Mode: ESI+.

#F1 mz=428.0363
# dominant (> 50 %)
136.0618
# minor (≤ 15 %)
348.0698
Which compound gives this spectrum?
[M+H]+ of C10H15N5O10P2; best candidate, uncertain: Adenosine 5'-diphosphate, Nc1ncnc2c1ncn2C1OC(COP(=O)(O)OP(=O)(O)O)C(O)C1O. Class: Purine nucleotides. Confidence 0.69. RT 12.4 min. Collision energy 30.
Candidates for C10H15N5O10P2 [M+H]+, with the chance of each: 0.69 Adenosine 5'-diphosphate, Nc1ncnc2c1ncn2C1OC(COP(=O)(O)OP(=O)(O)O)C(O)C1O; 0.05 Adenosine 3',5'-diphosphate, Nc1ncnc2c1ncn2C1OC(COP(=O)(O)O)C(OP(=O)(O)O)C1O; 0.26 none of these
Fragment ions: 136.0618 C5H6N5+; 348.0698 C10H15N5O7P+ (HPO3 lost)

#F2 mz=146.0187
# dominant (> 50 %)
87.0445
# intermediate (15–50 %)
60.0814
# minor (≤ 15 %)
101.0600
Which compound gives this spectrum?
Unassigned. The spectrum may be mixed. RT 12.4 min. Collision energy 30.

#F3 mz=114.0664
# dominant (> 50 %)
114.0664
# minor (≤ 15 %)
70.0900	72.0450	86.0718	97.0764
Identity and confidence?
[M+H]+ of C4H7N3O; best candidate, uncertain: Creatinine, CN1CC(=O)NC1=N. A better scan would help confirm this. Confidence 0.50. RT 12.4 min. Collision energy 30.
Candidates, with the chance of each: 0.50 Creatinine, CN1CC(=O)NC1=N as [M+H]+; 0.06 Creatine, CN(CC(=O)O)C(=N)N as [M+H-H2O]+; 0.44 none of these
Fragment ions: 72.0450 C3H6NO+ (CH2N2 lost); 86.0718 C3H8N3+ (CO lost); 114.0664 C4H8N3O+ (precursor)

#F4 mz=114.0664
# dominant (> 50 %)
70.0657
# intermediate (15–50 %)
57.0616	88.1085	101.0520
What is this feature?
Composition C4H8N3O+; not identified further. A better scan would help confirm this. RT 12.4 min. Collision energy 30.

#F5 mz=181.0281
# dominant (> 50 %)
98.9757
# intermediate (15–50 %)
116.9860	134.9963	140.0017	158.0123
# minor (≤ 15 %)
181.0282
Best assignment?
Likely calcium adduct ion: CaC6H9N2O2+. Confidence 0.89. RT 12.4 min. Collision energy 30.

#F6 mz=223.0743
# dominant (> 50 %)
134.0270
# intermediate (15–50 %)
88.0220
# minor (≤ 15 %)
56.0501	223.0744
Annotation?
Likely Cystathionine, NC(CCSCC(N)C(=O)O)C(=O)O (C7H14N2O4S, [M+H]+). Confidence 0.88. RT 12.4 min. Collision energy 30.
Candidates for C7H14N2O4S [M+H]+, with the chance of each: 0.88 Cystathionine, NC(CCSCC(N)C(=O)O)C(=O)O; 0.12 none of these
Fragment ions: 56.0501 C3H6N+ (C4H9NO4S lost); 88.0220 C3H6NS+ (C4H9NO4 lost); 134.0270 C4H8NO2S+ (C3H7NO2 lost); 223.0744 C7H15N2O4S+ (precursor)

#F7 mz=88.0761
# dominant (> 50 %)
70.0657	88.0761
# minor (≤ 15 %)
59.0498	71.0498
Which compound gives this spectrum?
Likely formula C4H9NO ([M+H]+, ion C4H10NO+). Confidence 0.87. RT 12.4 min. Collision energy 30.
Candidates for C4H9NO [M+H]+, with the chance of each: 0.12 3-aminobut-3-en-2-ol, C=C(N)C(C)O; 0.04 1-aminobut-3-en-1-ol, C=CCC(N)O; 0.04 2-methylazetidin-2-ol, CC1(O)CCN1; 0.80 none of these
Fragment ions: 59.0498 C3H7O+ (CH3N lost); 70.0657 C4H8N+ (H2O lost); 71.0498 C4H7O+ (NH3 lost); 88.0761 C4H10NO+ (precursor)

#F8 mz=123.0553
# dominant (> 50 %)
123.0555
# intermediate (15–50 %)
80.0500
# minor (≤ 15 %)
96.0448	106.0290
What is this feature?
[M+H]+ of C6H6N2O; best candidate, uncertain: Nicotinamide, NC(=O)c1cccnc1. Class: Pyridines and derivatives. Confidence 0.64. RT 12.4 min. Collision energy 30.
Candidates for C6H6N2O [M+H]+, with the chance of each: 0.64 Nicotinamide, NC(=O)c1cccnc1; 0.36 none of these
Fragment ions: 80.0500 C5H6N+ (HNCO lost); 96.0448 C5H6NO+ (HCN lost); 106.0290 C6H4NO+ (NH3 lost); 123.0555 C6H7N2O+ (precursor)

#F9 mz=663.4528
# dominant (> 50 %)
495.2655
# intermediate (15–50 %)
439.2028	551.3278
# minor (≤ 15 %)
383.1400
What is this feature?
Likely Tris(2,4-di-tert-butylphenyl)phosphate, CC(C)(C)c1ccc(OP(=O)(Oc2ccc(C(C)(C)C)cc2C(C)(C)C)Oc2ccc(C(C)(C)C)cc2C(C)(C)C)c(C(C)(C)C)c1 or a close isomer (C42H63O4P, [M+H]+). Confidence 0.73. RT 12.5 min. Collision energy 30.
Candidates for C42H63O4P [M+H]+, with the chance of each: 0.39 Tris(2,4-di-tert-butylphenyl)phosphate, CC(C)(C)c1ccc(OP(=O)(Oc2ccc(C(C)(C)C)cc2C(C)(C)C)Oc2ccc(C(C)(C)C)cc2C(C)(C)C)c(C(C)(C)C)c1; 0.04 tris(3,5-ditert-butylphenyl) phosphate, CC(C)(C)c1cc(OP(=O)(Oc2cc(C(C)(C)C)cc(C(C)(C)C)c2)Oc2cc(C(C)(C)C)cc(C(C)(C)C)c2)cc(C(C)(C)C)c1; 0.57 none of these
Fragment ions: 383.1400 C22H24O4P+; 439.2028 C26H32O4P+; 495.2655 C30H40O4P+ (C12H24 lost); 551.3278 C34H48O4P+ (C8H16 lost)

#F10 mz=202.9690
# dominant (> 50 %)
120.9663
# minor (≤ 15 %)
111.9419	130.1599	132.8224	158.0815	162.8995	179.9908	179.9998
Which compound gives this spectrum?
Likely salt cluster ion: C2H6O6PNa2+. Confidence 0.97. RT 12.5 min. Collision energy 30.

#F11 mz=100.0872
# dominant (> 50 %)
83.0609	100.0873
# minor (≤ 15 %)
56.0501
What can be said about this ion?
Likely formula C4H9N3 ([M+H]+, ion C4H10N3+). Confidence 0.80. RT 12.5 min. Collision energy 30.
Fragment ions: 56.0501 C3H6N+ (CH4N2 lost); 83.0609 C4H7N2+ (NH3 lost); 100.0873 C4H10N3+ (precursor)

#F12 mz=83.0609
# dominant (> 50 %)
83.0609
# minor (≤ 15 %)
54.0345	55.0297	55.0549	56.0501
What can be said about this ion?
Ion formula probably C4H7N2+. Confidence 0.72. RT 12.5 min. Collision energy 30.
Candidates for C4H6N2 [M+H]+, with the chance of each: 0.07 Fomepizole, Cc1cn[nH]c1; 0.04 4-methylimidazole, Cc1cnc[nH]1; 0.89 none of these
Fragment ions: 54.0345 C3H4N+ (CH3N lost); 55.0297 C2H3N2+ (C2H4 lost); 56.0501 C3H6N+ (HCN lost); 83.0609 C4H7N2+ (precursor)

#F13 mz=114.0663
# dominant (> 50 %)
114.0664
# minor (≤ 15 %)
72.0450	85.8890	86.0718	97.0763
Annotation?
Likely formula C4H7N3O ([M+H]+, ion C4H8N3O+). Confidence 0.73. RT 12.5 min. Collision energy 30.
Candidates for C4H7N3O [M+H]+, with the chance of each: 0.23 Creatinine, Cn1cc(O)nc1N; 0.77 none of these
Fragment ions: 72.0450 C3H6NO+ (CH2N2 lost); 86.0718 C3H8N3+ (CO lost); 114.0664 C4H8N3O+ (precursor)

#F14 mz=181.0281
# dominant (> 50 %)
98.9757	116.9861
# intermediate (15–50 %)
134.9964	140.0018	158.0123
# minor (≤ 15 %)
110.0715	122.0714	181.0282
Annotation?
Likely calcium adduct ion: CaC6H9N2O2+. Confidence 0.89. RT 12.5 min. Collision energy 30.

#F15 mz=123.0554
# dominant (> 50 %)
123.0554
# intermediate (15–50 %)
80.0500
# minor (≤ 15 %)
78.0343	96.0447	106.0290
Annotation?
[M+H]+ of C6H6N2O; best candidate, uncertain: Nicotinamide, NC(=O)c1cccnc1. Class: Pyridines and derivatives. Confidence 0.65. RT 12.5 min. Collision energy 30.
Candidates for C6H6N2O [M+H]+, with the chance of each: 0.65 Nicotinamide, NC(=O)c1cccnc1; 0.35 none of these
Fragment ions: 78.0343 C5H4N+ (CH3NO lost); 80.0500 C5H6N+ (HNCO lost); 96.0447 C5H6NO+ (HCN lost); 106.0290 C6H4NO+ (NH3 lost); 123.0554 C6H7N2O+ (precursor)

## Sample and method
Organism: Mus musculus
MS platform: Thermo Q Exactive HF-X Orbitrap
Genotype: hepatic Pptc7 knockout
Material: Liver
Treatment: fasting 18 h
Method: HILIC positive mode
Extract: acetonitrile/methanol/water 4/4/2
Project: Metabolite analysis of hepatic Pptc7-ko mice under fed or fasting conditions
